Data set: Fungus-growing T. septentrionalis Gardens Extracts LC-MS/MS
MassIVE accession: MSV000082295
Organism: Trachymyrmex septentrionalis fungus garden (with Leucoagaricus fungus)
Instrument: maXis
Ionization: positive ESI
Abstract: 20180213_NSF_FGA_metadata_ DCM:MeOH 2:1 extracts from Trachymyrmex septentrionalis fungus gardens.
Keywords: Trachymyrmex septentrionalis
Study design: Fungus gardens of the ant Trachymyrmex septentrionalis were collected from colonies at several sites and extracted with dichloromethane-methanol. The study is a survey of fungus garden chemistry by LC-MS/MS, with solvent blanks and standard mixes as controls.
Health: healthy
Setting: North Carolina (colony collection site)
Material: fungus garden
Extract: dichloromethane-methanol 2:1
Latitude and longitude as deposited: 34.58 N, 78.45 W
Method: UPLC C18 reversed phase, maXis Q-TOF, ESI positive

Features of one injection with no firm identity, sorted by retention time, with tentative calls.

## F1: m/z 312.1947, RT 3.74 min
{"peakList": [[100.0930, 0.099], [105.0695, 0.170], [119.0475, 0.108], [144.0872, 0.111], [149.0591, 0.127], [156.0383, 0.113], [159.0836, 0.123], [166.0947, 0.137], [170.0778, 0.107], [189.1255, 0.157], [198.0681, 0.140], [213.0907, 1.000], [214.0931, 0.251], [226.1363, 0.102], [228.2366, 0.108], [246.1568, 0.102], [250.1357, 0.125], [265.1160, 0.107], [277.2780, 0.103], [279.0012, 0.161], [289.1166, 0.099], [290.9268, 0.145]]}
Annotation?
Tentative composition C20H26NO2+.

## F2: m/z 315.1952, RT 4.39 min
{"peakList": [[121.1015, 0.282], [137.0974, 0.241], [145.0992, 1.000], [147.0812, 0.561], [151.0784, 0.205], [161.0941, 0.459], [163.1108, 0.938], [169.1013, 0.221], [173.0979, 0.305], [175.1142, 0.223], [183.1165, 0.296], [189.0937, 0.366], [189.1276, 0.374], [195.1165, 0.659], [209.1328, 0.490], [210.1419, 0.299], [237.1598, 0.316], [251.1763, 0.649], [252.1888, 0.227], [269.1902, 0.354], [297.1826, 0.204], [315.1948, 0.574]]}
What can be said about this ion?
The ion is C20H27O3+.

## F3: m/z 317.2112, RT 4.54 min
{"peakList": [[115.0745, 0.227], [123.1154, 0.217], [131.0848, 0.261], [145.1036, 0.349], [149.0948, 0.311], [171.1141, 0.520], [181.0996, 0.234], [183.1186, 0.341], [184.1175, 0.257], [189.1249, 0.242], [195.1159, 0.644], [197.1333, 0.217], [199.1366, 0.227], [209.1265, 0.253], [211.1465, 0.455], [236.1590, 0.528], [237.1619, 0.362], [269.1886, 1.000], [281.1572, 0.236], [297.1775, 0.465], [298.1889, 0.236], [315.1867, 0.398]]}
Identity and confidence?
The ion is C20H29O3+. Much of the strong signal is not assigned to this ion.

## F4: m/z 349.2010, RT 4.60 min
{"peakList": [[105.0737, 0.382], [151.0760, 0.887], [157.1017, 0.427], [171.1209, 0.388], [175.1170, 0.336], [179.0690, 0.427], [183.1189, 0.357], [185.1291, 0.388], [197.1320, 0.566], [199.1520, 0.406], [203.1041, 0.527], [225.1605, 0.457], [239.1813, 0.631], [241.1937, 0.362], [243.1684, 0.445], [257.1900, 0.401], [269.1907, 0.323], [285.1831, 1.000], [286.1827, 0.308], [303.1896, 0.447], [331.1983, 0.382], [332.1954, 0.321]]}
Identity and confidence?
Ion C20H29O5+, likely [M+H]+ of C20H28O5; structure open. Much of the strong signal is not assigned to this ion.

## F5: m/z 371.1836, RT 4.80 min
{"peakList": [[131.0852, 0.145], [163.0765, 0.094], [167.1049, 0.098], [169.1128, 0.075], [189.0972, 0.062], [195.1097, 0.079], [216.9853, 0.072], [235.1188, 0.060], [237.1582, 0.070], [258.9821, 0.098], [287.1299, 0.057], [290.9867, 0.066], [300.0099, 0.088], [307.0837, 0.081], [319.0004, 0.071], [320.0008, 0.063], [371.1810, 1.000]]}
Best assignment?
The ion is C20H28NaO5+. This ion alone may not settle the call.

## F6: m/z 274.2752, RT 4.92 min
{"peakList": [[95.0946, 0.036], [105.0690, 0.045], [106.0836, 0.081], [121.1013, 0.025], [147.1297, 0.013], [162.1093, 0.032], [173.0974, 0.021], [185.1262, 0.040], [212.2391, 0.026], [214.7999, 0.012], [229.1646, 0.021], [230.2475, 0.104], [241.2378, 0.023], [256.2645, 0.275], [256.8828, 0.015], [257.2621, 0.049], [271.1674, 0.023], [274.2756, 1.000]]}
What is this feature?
Tentative composition C16H36NO2+.
Peak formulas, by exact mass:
m/z 274.2756 precursor
m/z 256.2645 C16H34NO+
m/z 230.2475 C14H32NO+
m/z 212.2391 C14H30N+
m/z 121.1013 C9H13+

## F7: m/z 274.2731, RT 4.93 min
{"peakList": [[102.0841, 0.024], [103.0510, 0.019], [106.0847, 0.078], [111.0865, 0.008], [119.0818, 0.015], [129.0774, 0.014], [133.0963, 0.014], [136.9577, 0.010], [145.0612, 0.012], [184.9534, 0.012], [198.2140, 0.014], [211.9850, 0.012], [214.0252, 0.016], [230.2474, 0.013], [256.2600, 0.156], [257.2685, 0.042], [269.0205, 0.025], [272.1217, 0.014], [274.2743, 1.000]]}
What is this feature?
Tentative composition C16H36NO2+.

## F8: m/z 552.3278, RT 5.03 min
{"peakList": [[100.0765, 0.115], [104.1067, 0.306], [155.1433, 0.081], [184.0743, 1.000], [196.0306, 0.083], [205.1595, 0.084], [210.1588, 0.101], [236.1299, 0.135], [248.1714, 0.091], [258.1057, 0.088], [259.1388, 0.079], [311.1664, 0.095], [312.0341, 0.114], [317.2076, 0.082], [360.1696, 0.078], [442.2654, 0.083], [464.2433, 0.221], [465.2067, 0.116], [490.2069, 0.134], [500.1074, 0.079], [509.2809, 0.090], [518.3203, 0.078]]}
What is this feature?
Tentative composition C26H51NO9P+.
Peak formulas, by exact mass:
m/z 464.2433 C21H39NO8P+
m/z 236.1299 C13H18NO3+
m/z 205.1595 C14H21O+
m/z 184.0743 C5H15NO4P+
m/z 155.1433 C10H19O+
m/z 104.1067 C5H14NO+
m/z 100.0765 C5H10NO+
